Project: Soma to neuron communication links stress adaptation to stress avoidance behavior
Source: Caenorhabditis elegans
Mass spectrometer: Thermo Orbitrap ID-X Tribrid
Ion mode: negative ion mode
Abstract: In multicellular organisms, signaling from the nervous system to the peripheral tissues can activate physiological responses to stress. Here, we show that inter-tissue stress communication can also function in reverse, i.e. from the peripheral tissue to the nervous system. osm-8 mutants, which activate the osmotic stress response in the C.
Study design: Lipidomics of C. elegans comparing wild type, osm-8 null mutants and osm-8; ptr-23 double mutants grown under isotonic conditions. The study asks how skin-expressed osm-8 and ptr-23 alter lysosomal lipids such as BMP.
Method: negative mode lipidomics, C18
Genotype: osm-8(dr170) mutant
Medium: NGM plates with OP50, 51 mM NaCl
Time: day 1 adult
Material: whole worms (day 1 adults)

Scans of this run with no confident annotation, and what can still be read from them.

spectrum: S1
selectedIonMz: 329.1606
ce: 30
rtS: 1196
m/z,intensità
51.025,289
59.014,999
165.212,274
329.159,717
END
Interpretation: Ion formula probably C16H25O7-. A better scan would help confirm this. The spectrum may be mixed.
Fragment ions: 329.159 = C16H25O7- precursor; 59.014 = C2H3O2-; 51.025 = C4H3-

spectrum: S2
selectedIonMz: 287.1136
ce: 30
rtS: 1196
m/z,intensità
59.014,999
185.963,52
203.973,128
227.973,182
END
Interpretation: Ion formula probably C13H19O7-. The spectrum may be mixed.
Fragment ions: 59.014 = C2H3O2-

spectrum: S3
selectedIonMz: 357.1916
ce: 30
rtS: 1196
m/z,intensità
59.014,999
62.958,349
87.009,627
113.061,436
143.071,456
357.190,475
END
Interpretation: Ion formula probably C18H29O7-. The spectrum may be mixed.
Fragment ions: 357.190 = C18H29O7- precursor; 143.071 = C7H11O3-; 113.061 = C6H9O2-; 87.009 = C3H3O3-; 59.014 = C2H3O2-

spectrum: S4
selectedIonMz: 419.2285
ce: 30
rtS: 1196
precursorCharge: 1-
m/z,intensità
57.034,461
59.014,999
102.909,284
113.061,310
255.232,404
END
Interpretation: Ion formula C20H35O9-; adduct and structure open. A better scan would help confirm this. The spectrum may be mixed.
Fragment ions: 113.061 = C6H9O2-; 59.014 = C2H3O2-; 57.034 = C3H5O-

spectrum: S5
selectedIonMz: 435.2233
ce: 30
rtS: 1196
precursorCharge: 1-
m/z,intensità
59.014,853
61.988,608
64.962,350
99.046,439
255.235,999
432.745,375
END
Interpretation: Ion formula probably C20H35O10-. A better scan would help confirm this.

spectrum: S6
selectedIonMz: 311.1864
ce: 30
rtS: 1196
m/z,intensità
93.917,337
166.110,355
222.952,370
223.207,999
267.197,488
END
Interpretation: Ion formula probably C17H27O5-. The spectrum may be mixed.
Fragment ions: 267.197 = C16H27O3- (CO2 lost); 223.207 = C15H27O- (C2O4 lost)

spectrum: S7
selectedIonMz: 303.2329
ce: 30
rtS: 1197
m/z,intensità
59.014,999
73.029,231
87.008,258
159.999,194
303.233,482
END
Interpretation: Ion formula probably C20H31O2-. A better scan would help confirm this. The spectrum may be mixed.
Fragment ions: 303.233 = C20H31O2- precursor; 73.029 = C3H5O2-; 59.014 = C2H3O2-

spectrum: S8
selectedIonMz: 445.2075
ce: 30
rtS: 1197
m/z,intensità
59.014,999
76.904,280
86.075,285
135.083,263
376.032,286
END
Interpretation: Ion formula probably C21H33O10-. A better scan would help confirm this. The spectrum may be mixed.

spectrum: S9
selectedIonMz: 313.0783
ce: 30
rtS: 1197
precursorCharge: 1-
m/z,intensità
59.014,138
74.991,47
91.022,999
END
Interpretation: Tentative formulas, best first: C11H21O6S2- 0.75. If right, neutral C11H22O6S2, [M-H]-. Assuming C11H21O6S2-: assigned ions: 91.022 C3H7OS-, 74.991 C2H3OS-, 59.014 C2H3O2-. The spectrum may be mixed.

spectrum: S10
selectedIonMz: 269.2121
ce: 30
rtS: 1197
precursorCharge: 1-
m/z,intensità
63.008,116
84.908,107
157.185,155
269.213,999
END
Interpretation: Ion formula probably C16H29O3-. A better scan would help confirm this. The spectrum may be mixed.

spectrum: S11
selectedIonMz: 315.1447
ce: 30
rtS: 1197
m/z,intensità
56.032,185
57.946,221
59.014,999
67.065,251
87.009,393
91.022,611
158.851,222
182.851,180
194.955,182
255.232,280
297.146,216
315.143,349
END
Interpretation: Ion formula C15H23O7-; adduct and structure open. A better scan would help confirm this. Much of the strong signal is not assigned to this ion. The spectrum may be mixed.

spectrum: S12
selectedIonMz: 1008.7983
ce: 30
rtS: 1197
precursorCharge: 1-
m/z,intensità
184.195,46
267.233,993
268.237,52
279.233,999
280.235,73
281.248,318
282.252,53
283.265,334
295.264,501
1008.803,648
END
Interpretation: Ion C59H111NO9P-, likely [M-H]- of C59H112NO9P; structure open. Likely class: Glycerophospholipids.
Structure candidates for C59H112NO9P [M-H]-, most likely first: CCCCCC=CCC=CCCCCCCCC(=O)OCC(COP(=O)(O)OCCNC(=O)CCCCCCCCCCCCCCCCC)OC(=O)CCCCCCCCCCCCCCCCC (30%); not listed (70%)
Fragment ions: 1008.803 = C59H111NO9P- precursor; 295.264 = C19H35O2-; 283.265 = C18H35O2-; 281.248 = C18H33O2-; 279.233 = C18H31O2-; 267.233 = C17H31O2-

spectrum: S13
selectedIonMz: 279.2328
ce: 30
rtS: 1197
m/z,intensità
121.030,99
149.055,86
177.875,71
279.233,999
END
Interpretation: Ion formula probably C18H31O2-. This ion alone may not settle the call.

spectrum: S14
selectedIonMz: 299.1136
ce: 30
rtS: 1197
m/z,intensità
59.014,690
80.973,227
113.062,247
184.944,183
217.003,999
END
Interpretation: Ion formula probably C14H19O7-. A better scan would help confirm this. The spectrum may be mixed.

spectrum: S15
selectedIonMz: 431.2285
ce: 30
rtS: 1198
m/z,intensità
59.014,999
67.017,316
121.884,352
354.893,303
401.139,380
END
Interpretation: Ion formula C21H35O9-; adduct and structure open. A better scan would help confirm this. Much of the strong signal is not assigned to this ion.

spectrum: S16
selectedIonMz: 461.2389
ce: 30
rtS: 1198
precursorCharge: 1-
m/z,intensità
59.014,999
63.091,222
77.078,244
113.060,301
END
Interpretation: Ion formula probably C22H37O10-.
Fragment ions: 113.060 = C6H9O2-; 59.014 = C2H3O2-

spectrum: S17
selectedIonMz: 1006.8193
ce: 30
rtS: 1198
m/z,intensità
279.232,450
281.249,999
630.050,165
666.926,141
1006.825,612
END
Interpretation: Ion formula probably C60H113NO8P-. Likely class: Glycerophospholipids. A better scan would help confirm this.
Fragment ions: 1006.825 = C60H113NO8P- precursor; 281.249 = C18H33O2-; 279.232 = C18H31O2-

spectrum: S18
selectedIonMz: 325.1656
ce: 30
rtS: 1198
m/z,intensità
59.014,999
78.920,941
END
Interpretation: Ion formula probably C17H25O6-. This ion alone may not settle the call. The spectrum may be mixed.
Fragment ions: 59.014 = C2H3O2-

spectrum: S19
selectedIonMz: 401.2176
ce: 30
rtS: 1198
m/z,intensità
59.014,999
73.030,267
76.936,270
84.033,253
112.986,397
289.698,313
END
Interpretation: Ion formula probably C20H33O8-. The spectrum may be mixed.
Fragment ions: 73.030 = C3H5O2-; 59.014 = C2H3O2-
